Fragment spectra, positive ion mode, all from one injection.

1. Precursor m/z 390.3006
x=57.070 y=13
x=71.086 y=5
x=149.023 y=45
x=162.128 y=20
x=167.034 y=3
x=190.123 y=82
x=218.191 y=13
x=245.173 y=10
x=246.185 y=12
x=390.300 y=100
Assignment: Tentative composition C24H40NO3+. tR 5.9 min.
Assigned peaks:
  390.300 C24H40NO3+ precursor
  246.185 C16H24NO+
  218.191 C15H24N+
  190.123 C12H16NO+
  162.128 C11H16N+
  149.023 C8H5O3+
  71.086 C5H11+
  57.070 C4H9+

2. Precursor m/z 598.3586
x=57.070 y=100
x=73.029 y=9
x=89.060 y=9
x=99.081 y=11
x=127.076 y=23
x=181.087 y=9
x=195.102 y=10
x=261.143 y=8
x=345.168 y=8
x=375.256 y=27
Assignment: Tentative composition C31H52NO10+. The call may need more than this one scan. tR 5.8 min.
Ranked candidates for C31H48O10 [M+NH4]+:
  CC(C)(c1ccc(OCCOCCOCCOCCO)cc1)c1ccc(OCCOCCOCCOCCO)cc1, p=0.20
  CCC(c1ccc(OCCOCCOCCOCCO)cc1)c1ccc(OCCOCCOCCOCCO)cc1, p=0.04
  other, p=0.76
Assigned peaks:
  375.256 C23H35O4+
  195.102 C11H15O3+
  181.087 C10H13O3+
  127.076 C7H11O2+
  99.081 C6H11O+
  89.060 C4H9O2+
  73.029 C3H5O2+
  57.070 C4H9+

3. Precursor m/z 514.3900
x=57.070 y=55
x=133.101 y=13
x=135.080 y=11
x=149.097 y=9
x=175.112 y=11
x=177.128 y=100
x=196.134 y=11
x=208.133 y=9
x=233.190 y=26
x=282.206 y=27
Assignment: Tentative composition C32H52NO4+. tR 6.0 min.
Assigned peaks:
  282.206 C16H28NO3+
  233.190 C16H25O+
  208.133 C12H18NO2+
  196.134 C11H18NO2+
  177.128 C12H17O+
  175.112 C12H15O+
  149.097 C10H13O+
  135.080 C9H11O+
  133.101 C10H13+
  57.070 C4H9+

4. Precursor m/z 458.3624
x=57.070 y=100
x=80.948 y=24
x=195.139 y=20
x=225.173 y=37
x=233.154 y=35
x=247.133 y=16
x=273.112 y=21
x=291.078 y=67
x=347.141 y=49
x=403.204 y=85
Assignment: Tentative composition C29H48NO3+. Some main peaks are unassigned, so the spectrum may be mixed. tR 5.7 min.

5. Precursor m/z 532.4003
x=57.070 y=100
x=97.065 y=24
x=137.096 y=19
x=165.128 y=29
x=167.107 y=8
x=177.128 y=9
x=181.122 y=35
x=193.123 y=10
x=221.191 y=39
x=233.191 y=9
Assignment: Candidate ion formulas, none certain: C32H54NO5+ 0.76. Assuming C32H54NO5+: peaks explained: 233.191 C16H25O+, 221.191 C15H25O+, 193.123 C12H17O2+, 181.122 C11H17O2+, 177.128 C12H17O+, 167.107 C10H15O2+, 165.128 C11H17O+, 137.096 C9H13O+, 97.065 C6H9O+, 57.070 C4H9+. tR 6.1 min.

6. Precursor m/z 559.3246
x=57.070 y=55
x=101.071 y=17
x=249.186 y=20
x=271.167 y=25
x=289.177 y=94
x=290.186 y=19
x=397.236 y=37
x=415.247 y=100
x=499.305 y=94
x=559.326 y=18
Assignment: Likely formula C30H48O8 ([M+Na]+, ion C30H48NaO8+). tR 5.8 min.
Assigned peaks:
  559.326 C30H48NaO8+ precursor
  499.305 C28H44NaO6+ loss of C2H4O2
  397.236 C23H34NaO4+
  289.177 C16H26NaO3+
  271.167 C16H24NaO2+
  249.186 C16H25O2+
  57.070 C4H9+

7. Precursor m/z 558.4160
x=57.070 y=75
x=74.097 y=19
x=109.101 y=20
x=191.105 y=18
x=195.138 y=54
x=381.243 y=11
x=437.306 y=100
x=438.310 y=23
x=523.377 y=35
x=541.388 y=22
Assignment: Losses from the precursor: NH3 to 541.388, H2O + NH3 to 523.377. Small ions: 109.101 C8H13+, 74.097 C4H12N+, 57.070 C4H9+. tR 5.9 min.

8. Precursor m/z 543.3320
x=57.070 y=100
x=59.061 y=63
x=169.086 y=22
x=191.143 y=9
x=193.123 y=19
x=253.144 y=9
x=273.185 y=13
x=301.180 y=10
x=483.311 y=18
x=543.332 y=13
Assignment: Losses from the precursor: C2H4O2 to 483.311. Small ions: 59.061 C2H7N2+, 57.070 C4H9+. tR 5.9 min.

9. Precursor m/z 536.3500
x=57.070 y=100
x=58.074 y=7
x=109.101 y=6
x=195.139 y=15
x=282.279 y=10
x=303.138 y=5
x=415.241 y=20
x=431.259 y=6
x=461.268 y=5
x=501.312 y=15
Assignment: Losses from the precursor: H2O + NH3 to 501.312. Small ions: 109.101 C8H13+, 57.070 C4H9+. tR 6.0 min.

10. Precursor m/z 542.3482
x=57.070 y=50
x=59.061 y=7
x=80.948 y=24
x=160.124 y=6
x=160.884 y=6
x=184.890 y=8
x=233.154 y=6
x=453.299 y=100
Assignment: Small ions: 59.061 C2H7N2+, 57.070 C4H9+. Candidate ion formulas, none certain: C32H48NO6+ 0.30. tR 5.8 min.

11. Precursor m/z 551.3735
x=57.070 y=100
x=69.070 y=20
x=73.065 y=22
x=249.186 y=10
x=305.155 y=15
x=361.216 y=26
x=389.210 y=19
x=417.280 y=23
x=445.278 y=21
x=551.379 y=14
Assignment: Tentative composition C35H51O5+. A better scan would help confirm this. tR 6.0 min.
Assigned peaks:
  551.379 C35H51O5+ precursor
  417.280 C29H37O2+
  361.216 C25H29O2+
  305.155 C21H21O2+
  249.186 C16H25O2+
  73.065 C4H9O+
  69.070 C5H9+
  57.070 C4H9+

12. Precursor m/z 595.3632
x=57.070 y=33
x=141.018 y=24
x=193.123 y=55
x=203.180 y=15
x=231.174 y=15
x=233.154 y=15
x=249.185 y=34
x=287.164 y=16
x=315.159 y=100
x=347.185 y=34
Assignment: Small ions: 57.070 C4H9+. Candidate ion formulas, none certain: C36H51O7+ 0.41. tR 5.8 min.

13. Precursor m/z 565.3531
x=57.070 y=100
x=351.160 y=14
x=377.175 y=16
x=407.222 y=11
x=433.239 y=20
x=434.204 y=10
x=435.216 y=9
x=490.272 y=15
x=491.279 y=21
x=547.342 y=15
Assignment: Losses from the precursor: H2O to 547.342. Small ions: 57.070 C4H9+. tR 5.9 min.

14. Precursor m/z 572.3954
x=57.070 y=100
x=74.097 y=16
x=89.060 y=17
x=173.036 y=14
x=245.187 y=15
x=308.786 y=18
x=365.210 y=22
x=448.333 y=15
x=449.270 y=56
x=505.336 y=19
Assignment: Small ions: 89.060 C4H9O2+, 74.097 C4H12N+, 57.070 C4H9+. tR 6.0 min.

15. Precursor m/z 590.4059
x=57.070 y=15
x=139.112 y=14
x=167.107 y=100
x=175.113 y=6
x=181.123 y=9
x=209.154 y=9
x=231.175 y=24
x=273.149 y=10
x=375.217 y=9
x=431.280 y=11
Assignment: Candidate ion formulas, none certain: C34H56NO7+ 0.55. Assuming C34H56NO7+: main product ions: 431.280 C26H39O5+, 375.217 C22H31O5+, 273.149 C17H21O3+, 231.175 C16H23O+, 209.154 C13H21O2+, 181.123 C11H17O2+, 175.113 C12H15O+, 167.107 C10H15O2+, 139.112 C9H15O+, 57.070 C4H9+. tR 6.0 min.

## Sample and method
Source given for the study: environmental samples
Instrument: Q Exactive
Preparation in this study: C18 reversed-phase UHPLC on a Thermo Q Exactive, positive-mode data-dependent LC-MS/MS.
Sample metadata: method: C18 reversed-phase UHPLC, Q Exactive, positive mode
Project: EMP 500 Metabolomics
